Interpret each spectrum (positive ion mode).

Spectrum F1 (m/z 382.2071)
73.0656:100[C4H9O+] 97.0290:42[C5H5O2+] 85.0292:27[C4H5O2+] 145.0498:22[C6H9O4+] 127.0392:20[C6H7O3+] 69.0343:14[C4H5O+] 101.0601:13[C5H9O2+] 245.1025:12 119.0707:11[C5H11O3+] 83.0498:11[C5H7O+] 199.0966:10[C10H15O4+] 55.0551:10[C4H7+] 109.0288:9[C6H5O2+] 57.0344:8[C3H5O+] 81.0342:8[C5H5O+] 163.0604:7[C6H11O5+] 53.0395:4[C4H5+] 85.0658:4[C5H9O+] 263.1115:4 99.0448:4 61.0296:3 84.0532:3 235.1163:3 309.9327:3 59.0499:3 269.8138:3
ID: Ion C16H32NO9+, likely [M+NH4]+ of C16H28O9; structure open. (p = 0.76). CE 27.5.

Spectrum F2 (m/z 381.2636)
233.0809:100 181.0495:62[C9H9O4+] 153.0182:35[C7H5O4+] 259.0969:31 91.0548:25[C7H7+] 105.0703:21[C8H9+] 119.0858:21[C9H11+] 79.0549:19[C6H7+] 220.0729:17 81.0705:17[C6H9+] 93.0705:16[C7H9+] 67.0551:15[C5H7+] 161.1324:14[C12H17+] 185.1327:12[C14H17+] 363.2523:12 107.0858:9[C8H11+] 95.0861:9[C7H11+] 131.0856:8[C10H11+] 55.0552:7[C4H7+] 117.0700:6[C9H9+] 133.1011:6[C10H13+] 69.0706:6[C5H9+] 139.0389:6[C7H7O3+] 167.0706:6[C9H11O3+] 201.1640:5[C15H21+] 145.1011:5[C11H13+] 247.0965:5 109.1015:5[C8H13+]
ID: Ion C22H37O5+, likely [M+H]+ of C22H36O5; structure open. (p = 0.78). CE 27.5.

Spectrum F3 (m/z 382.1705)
220.1182:100[C9H18NO5+] 90.0556:67[C3H8NO2+] 202.1080:28[C9H16NO4+] 85.0291:13[C4H5O2+] 116.0346:11[C4H6NO3+] 124.0758:11[C7H10NO+] 98.0241:10[C4H4NO2+] 73.0654:9[C4H9O+] 72.0450:8[C3H6NO+] 184.0975:8[C9H14NO3+] 85.0654:7[C5H9O+] 69.0342:7[C4H5O+] 97.0287:7[C5H5O2+] 69.0706:7[C5H9+] 127.0390:6[C6H7O3+] 142.0864:6[C7H12NO2+] 101.0600:6[C5H9O2+] 81.0344:6[C5H5O+] 103.0759:5[C5H11O2+] 261.9469:4 283.8729:4 375.7712:4 86.0970:4[C5H12N+] 53.0394:4[C4H5+] 55.0552:4[C4H7+] 109.0287:4[C6H5O2+] 337.8418:4 70.0296:4
ID: Tentatively CC(C)(COC1OC(CO)C(O)C(O)C1O)C(O)C(=O)NCCC(=O)O or a related isomer (C15H27NO10, [M+H]+). Class: Fatty Acyls. (p = 0.65). CE 27.5.
Possible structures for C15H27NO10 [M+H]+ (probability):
CC(C)(COC1OC(CO)C(O)C(O)C1O)C(O)C(=O)NCCC(=O)O: 0.22
none of these: 0.78

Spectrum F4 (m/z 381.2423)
381.2426:100[C25H33O3+ (precursor)] 233.1173:30[C14H17O3+] 259.1330:30[C16H19O3+] 245.1174:29[C15H17O3+] 213.1639:22[C16H21+] 247.1328:17[C15H19O3+] 93.0705:16[C7H9+] 79.0549:14[C6H7+] 147.1168:13[C11H15+] 91.0550:13[C7H7+] 105.0704:12[C8H9+] 107.0860:12[C8H11+] 181.0862:11[C10H13O3+] 167.0703:11[C9H11O3+] 81.0706:10[C6H9+] 157.1015:10[C12H13+] 171.1171:10[C13H15+] 129.0698:9[C10H9+] 135.1171:9[C10H15+] 131.0859:9[C10H11+] 145.1012:9[C11H13+] 187.1486:8[C14H19+] 67.0551:8[C5H7+] 169.0861:8[C9H13O3+] 133.1012:8[C10H13+] 143.0856:7[C11H11+] 119.0857:7[C9H11+] 139.0751:7[C8H11O2+]
ID: Best ion formula, uncertain: C25H33O3+. (p = 0.82). CE 27.5.

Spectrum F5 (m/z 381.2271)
167.0341:100[C8H7O4+] 141.0547:67[C7H9O3+] 81.0706:32[C6H9+] 71.0863:30[C5H11+] 57.0707:29[C4H9+] 363.2165:26[C21H31O5+ (H2O lost)] 121.1014:25[C9H13+] 93.0703:25[C7H9+] 241.1797:24[C14H25O3+] 67.0551:22[C5H7+] 177.1641:22[C13H21+] 79.0551:20[C6H7+] 141.1275:17[C9H17O+] 55.0551:15[C4H7+] 95.0862:14[C7H11+] 107.0863:13[C8H11+] 181.0499:13[C9H9O4+] 223.1694:12[C14H23O2+] 135.1170:11[C10H15+] 177.0545:9[C10H9O3+] 131.0856:9[C10H11+] 91.0547:8[C7H7+] 179.0703:8[C10H11O3+] 69.0705:8[C5H9+] 153.0546:8[C8H9O3+] 97.0652:7[C6H9O+] 167.0706:7[C9H11O3+] 109.1016:7[C8H13+]
ID: Ion C21H33O6+, likely [M+H]+ of C21H32O6; structure open. (p = 0.74). CE 27.5.

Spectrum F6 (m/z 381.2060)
381.2060:100[C24H29O4+ (precursor)] 205.0497:48[C11H9O4+] 153.0183:43[C7H5O4+] 79.0550:28[C6H7+] 93.0705:28[C7H9+] 91.0549:19[C7H7+] 81.0706:16[C6H9+] 67.0551:15[C5H7+] 107.0860:14[C8H11+] 233.0808:14[C13H13O4+] 231.0653:13[C13H11O4+] 192.0422:10[C10H8O4+•] 105.0703:9[C8H9+] 121.1014:8[C9H13+] 95.0861:8[C7H11+] 179.0340:8[C9H7O4+] 353.1747:7[C22H25O4+ (C2H4 lost)] 301.1436:7[C18H21O4+ (C6H8 lost)] 55.0551:7[C4H7+] 339.1586:7 139.0391:6[C7H7O3+] 133.1014:6[C10H13+] 213.1634:6[C16H21+] 119.0860:5[C9H11+] 135.1171:5[C10H15+] 245.0808:5[C14H13O4+] 259.0954:5 181.0503:5[C9H9O4+]
ID: Ion C24H29O4+, likely [M+H]+ of C24H28O4; structure open. (p = 0.79). CE 27.5.

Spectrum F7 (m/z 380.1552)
118.0503:100[C4H8NO3+] 73.0656:30[C4H9O+] 97.0289:13[C5H5O2+] 85.0291:12[C4H5O2+] 127.0392:9[C6H7O3+] 101.0602:6[C5H9O2+] 113.0237:6[C5H5O3+] 145.0497:6[C6H9O4+] 100.0398:5[C4H6NO2+] 69.0344:5[C4H5O+] 57.0344:5[C3H5O+] 55.0551:5[C4H7+] 83.0498:3 95.0133:3 187.0606:3 109.0288:2 70.0686:2 169.0496:2 81.0343:2 245.1025:2
ID: Ion C15H26NO10+, likely [M+H]+ of C15H25NO10; structure open. (p = 0.77). CE 27.5.

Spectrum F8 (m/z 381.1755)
73.0656:100[C4H9O+] 101.0602:78[C5H9O2+] 83.0499:55[C5H7O+] 85.0291:32[C4H5O2+] 55.0551:31[C4H7+] 97.0289:18[C5H5O2+] 127.0391:17[C6H7O3+] 71.0499:14[C4H7O+] 69.0343:12[C4H5O+] 281.1232:12[C11H21O8+] 145.0496:12[C6H9O4+] 57.0343:6[C3H5O+] 363.1662:6[C16H27O9+ (H2O lost)] 81.0342:5[C5H5O+] 147.0652:5[C6H11O4+] 245.1015:5[C11H17O6+] 129.0551:5[C6H9O3+] 53.0395:5[C4H5+] 99.0446:4[C5H7O2+] 109.0288:4[C6H5O2+] 119.0708:4[C5H11O3+] 229.0496:4 59.0500:3 163.0605:3 227.0920:3 137.0598:3 61.0292:3 217.1078:3
ID: Ion C16H29O10+, likely [M+H]+ of C16H28O10; structure open. (p = 0.84). CE 27.5.

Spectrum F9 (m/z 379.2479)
153.0183:100[C7H5O4+] 57.0708:11[C4H9+] 127.0393:10[C6H7O3+] 71.0863:9[C5H11+] 95.0861:8[C7H11+] 211.2057:6[C14H27O+] 81.0706:6[C6H9+] 67.0551:5[C5H7+] 109.1017:4[C8H13+] 85.1018:4 69.0707:3 379.2488:3[C22H35O5+ (precursor)] 55.0551:2 83.0863:2 169.0496:2 253.2169:2
ID: Ion C22H35O5+, likely [M+H]+ of C22H34O5; structure open. (p = 0.85). CE 27.5.

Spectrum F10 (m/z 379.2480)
153.0184:100[C7H5O4+] 181.0492:29[C9H9O4+] 67.0551:29[C5H7+] 81.0706:25[C6H9+] 95.0860:25[C7H11+] 139.0391:24[C7H7O3+] 69.0706:19[C5H9+] 361.2368:18 127.0392:16[C6H7O3+] 93.0703:13[C7H9+] 55.0551:13[C4H7+] 193.0863:12[C11H13O3+] 105.0700:12[C8H9+] 109.1014:11[C8H13+] 165.0547:11[C9H9O3+] 107.0861:11[C8H11+] 83.0865:10[C6H11+] 147.1167:10[C11H15+] 79.0548:10[C6H7+] 119.0859:9[C9H11+] 91.0546:8[C7H7+] 133.1022:8[C10H13+] 89.0600:8 95.0498:8[C6H7O+] 153.0546:7[C8H9O3+] 143.0858:7[C11H11+] 361.2755:7 57.0707:7[C4H9+]
ID: Ion C22H35O5+, likely [M+H]+ of C22H34O5; structure open. (p = 0.84). CE 27.5.

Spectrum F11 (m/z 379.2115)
181.0497:100[C9H9O4+] 167.0706:38[C9H11O3+] 81.0704:33[C6H9+] 95.0862:23[C7H11+] 67.0551:22[C5H7+] 105.0703:14[C8H9+] 319.1896:14 109.1015:13[C8H13+] 119.0855:13[C9H11+] 155.0700:13[C8H11O3+] 121.1012:12[C9H13+] 91.0548:11[C7H7+] 93.0702:11[C7H9+] 147.1168:11[C11H15+] 79.0548:10[C6H7+] 107.0859:10[C8H11+] 55.0551:10[C4H7+] 123.1173:9[C9H15+] 221.1175:8[C13H17O3+] 235.1327:8[C14H19O3+] 57.0707:7[C4H9+] 301.1796:6[C19H25O3+ (C2H6O3 lost)] 133.1006:6[C10H13+] 95.0497:6[C6H7O+] 207.1744:5[C14H23O+] 83.0861:5[C6H11+] 189.1645:5[C14H21+] 165.1274:5[C11H17O+]
ID: Best ion formula, uncertain: C21H31O6+. (p = 0.84). CE 27.5.

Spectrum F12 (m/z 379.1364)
379.1364:100[C17H24NaO8+ (precursor)] 216.0760:19[C11H13NaO3+•] 217.0837:15[C11H14NaO3+] 185.0423:4[C6H10NaO5+] 201.0521:3[C10H10NaO3+] 348.1208:3 93.0705:2[C7H9+] 95.0860:2[C7H11+] 105.0701:2[C8H9+] 81.0704:2[C6H9+] 100.1125:2 55.0550:1[C4H7+] 107.0861:1[C8H11+] 81.0341:1[C5H5O+] 119.0862:1[C9H11+] 69.0342:1[C4H5O+] 121.0652:1[C8H9O+] 91.0548:1[C7H7+] 121.1013:1[C9H13+] 133.1013:1[C10H13+] 181.0492:1[C9H9O4+] 71.0501:1[C4H7O+] 83.0499:1[C5H7O+] 137.0594:1[C8H9O2+] 145.1012:1[C11H13+] 157.1012:1[C12H13+] 69.0707:1[C5H9+] 131.0860:1[C10H11+]
ID: Tentatively Acantrifoside E, CC=Cc1cc(OC)c(OC2OC(CO)C(O)C(O)C2O)c(OC)c1 or a related isomer (C17H24O8, [M+Na]+). (p = 0.51). CE 27.5.

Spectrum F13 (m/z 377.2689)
377.2688:100[C23H37O4+ (precursor)] 195.0655:45[C10H11O4+] 169.0862:17[C9H13O3+] 81.0706:13[C6H9+] 213.0760:12 127.0757:10[C7H11O2+] 83.0135:9[C4H3O2+] 359.2586:7[C23H35O3+ (H2O lost)] 181.0860:5[C10H13O3+] 223.0963:5[C12H15O4+] 109.0653:5[C7H9O+] 151.0754:5[C9H11O2+] 167.0706:5[C9H11O3+] 149.0600:4[C9H9O2+] 125.0601:4[C7H9O2+] 55.0552:4[C4H7+] 69.0708:4[C5H9+] 93.0705:4[C7H9+] 165.0912:4[C10H13O2+] 79.0550:3[C6H7+] 177.0549:3[C10H9O3+] 67.0551:3[C5H7+] 139.0756:3[C8H11O2+] 153.0547:3[C8H9O3+] 163.0755:3[C10H11O2+] 95.0863:2[C7H11+] 83.0499:2[C5H7O+] 152.0468:2
ID: Ion C23H37O4+, likely [M+H]+ of C23H36O4; structure open. (p = 0.84). CE 27.5.

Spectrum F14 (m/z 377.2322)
181.0496:100[C9H9O4+] 167.0702:36[C9H11O3+] 67.0551:35[C5H7+] 79.0550:34[C6H7+] 121.1014:32[C9H13+] 155.0701:29[C8H11O3+] 93.0703:29[C7H9+] 81.0704:24[C6H9+] 95.0861:24[C7H11+] 107.0860:17[C8H11+] 187.1482:12[C14H19+] 91.0550:12[C7H7+] 145.1011:11[C11H13+] 163.1484:11[C12H19+] 205.1583:9[C14H21O+] 161.1326:9[C12H17+] 359.2195:9 105.0704:8[C8H9+] 55.0551:8[C4H7+] 137.0595:7[C8H9O2+] 109.1015:7[C8H13+] 135.1166:7[C10H15+] 221.1175:7[C13H17O3+] 119.0854:7[C9H11+] 69.0707:7[C5H9+] 97.0653:6[C6H9O+] 209.0820:6[C11H13O4+] 133.1012:6[C10H13+]
ID: Ion C22H33O5+, likely [M+H]+ of C22H32O5; structure open. (p = 0.78). CE 27.5.

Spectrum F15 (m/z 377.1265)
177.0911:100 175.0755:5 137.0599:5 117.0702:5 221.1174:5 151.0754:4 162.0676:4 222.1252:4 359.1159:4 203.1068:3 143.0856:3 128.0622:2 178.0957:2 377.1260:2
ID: Ranked ion formulas (unconfirmed): C16H25O8S+ 0.62; C18H22N2O5P+ 0.29. The first would be C16H24O8S as [M+H]+. If C16H25O8S+: main product ions: 221.1174 C13H17O3+, 177.0911 C11H13O2+, 175.0755 C11H11O2+, 151.0754 C9H11O2+, 137.0599 C8H9O2+, 117.0702 C9H9+. CE 27.5.

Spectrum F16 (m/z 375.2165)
153.0183:100[C7H5O4+] 57.0344:46[C3H5O+] 181.0497:41[C9H9O4+] 79.0549:40[C6H7+] 127.0391:39[C6H7O3+] 81.0706:36[C6H9+] 93.0704:35[C7H9+] 159.1168:34[C12H15+] 95.0860:31[C7H11+] 91.0548:28[C7H7+] 139.0390:27[C7H7O3+] 67.0550:25[C5H7+] 105.0704:24[C8H9+] 131.0858:21[C10H11+] 147.1169:21[C11H15+] 119.0860:20[C9H11+] 107.0861:18[C8H11+] 155.0703:18[C8H11O3+] 133.1013:17[C10H13+] 109.0654:15[C7H9O+] 249.1851:15[C16H25O2+] 175.1483:15[C13H19+] 213.1636:14[C16H21+] 117.0703:13[C9H9+] 177.1275:13[C12H17O+] 99.0808:11[C6H11O+] 231.1744:11[C16H23O+] 121.1014:10[C9H13+]
ID: Ion C22H31O5+, likely [M+H]+ of C22H30O5; structure open. (p = 0.78). CE 27.5.

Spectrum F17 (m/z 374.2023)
195.1229:100[C8H19O5+] 89.0603:58[C4H9O2+] 133.0860:19[C6H13O3+] 85.0291:10[C4H5O2+] 124.0395:9 127.0394:7[C6H7O3+] 97.0288:5[C5H5O2+] 198.0765:5[C9H12NO4+] 107.0707:5[C4H11O3+] 177.1122:4[C8H17O4+] 69.0343:4[C4H5O+] 96.0450:3 154.0868:3 180.0657:3 109.0291:2 151.0966:2 81.0340:2 72.0815:2
ID: Tentatively OCCOCCOCCOCCOC1OC(CO)C(O)C(O)C1O or a related isomer (C14H28O10, [M+NH4]+). Class: Organooxygen compounds. (p = 0.67). CE 27.5.
Possible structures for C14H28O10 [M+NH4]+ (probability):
OCCOCCOCCOCCOC1OC(CO)C(O)C(O)C1O: 0.67
none of these: 0.33

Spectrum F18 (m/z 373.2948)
81.0706:100[C6H9+] 95.0861:70[C7H11+] 105.0703:56[C8H9+] 93.0705:53[C7H9+] 109.1015:52[C8H13+] 319.2632:50[C21H35O2+ (3 H2O lost)] 67.0551:49[C5H7+] 91.0548:45[C7H7+] 107.0859:40[C8H11+] 79.0549:39[C6H7+] 119.0858:38[C9H11+] 155.0703:34[C8H11O3+] 123.1172:33[C9H15+] 131.0858:33[C10H11+] 151.0756:32[C9H11O2+] 121.1015:31[C9H13+] 145.1011:30[C11H13+] 181.0499:29 167.0707:29[C9H11O3+] 85.0655:28[C5H9O+] 69.0707:28[C5H9+] 137.0598:24[C8H9O2+] 55.0551:24[C4H7+] 149.1327:23[C11H17+] 107.0493:22[C7H7O+] 159.1171:22[C12H15+] 81.0344:22[C5H5O+] 83.0862:22[C6H11+]
ID: Ion C21H41O5+, likely [M+H]+ of C21H40O5; structure open. (p = 0.90). CE 27.5.

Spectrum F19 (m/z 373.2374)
167.0341:100[C8H7O4+] 67.0551:42[C5H7+] 153.0547:39[C8H9O3+] 81.0706:35[C6H9+] 95.0861:23[C7H11+] 93.0705:16[C7H9+] 109.1017:16[C8H13+] 79.0550:16[C6H7+] 179.0704:12[C10H11O3+] 195.0656:10[C10H11O4+] 107.0860:10[C8H11+] 121.1016:9[C9H13+] 373.2363:9[C23H33O4+ (precursor)] 189.1641:9[C14H21+] 135.1170:8[C10H15+] 91.0549:8[C7H7+] 141.0548:8[C7H9O3+] 123.0443:8[C7H7O2+] 233.1902:7[C16H25O+] 149.1327:7[C11H17+] 123.1172:6[C9H15+] 215.1796:6[C16H23+] 105.0704:6[C8H9+] 167.0705:6[C9H11O3+] 55.0551:5[C4H7+] 133.1015:5[C10H13+] 119.0858:5[C9H11+] 207.1020:5[C12H15O3+]
ID: Ion C23H33O4+, likely [M+H]+ of C23H32O4; structure open. Class: Organooxygen compounds. (p = 0.85). CE 27.5.
Possible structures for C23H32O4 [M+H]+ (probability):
CCC=CCC=CCC=CCCCCCC(=O)c1c(O)cc(OC)cc1O (in silico): 0.15
none of these: 0.85

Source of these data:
Study organism: Syzygium hancei
MS platform: Q Exactive
Study: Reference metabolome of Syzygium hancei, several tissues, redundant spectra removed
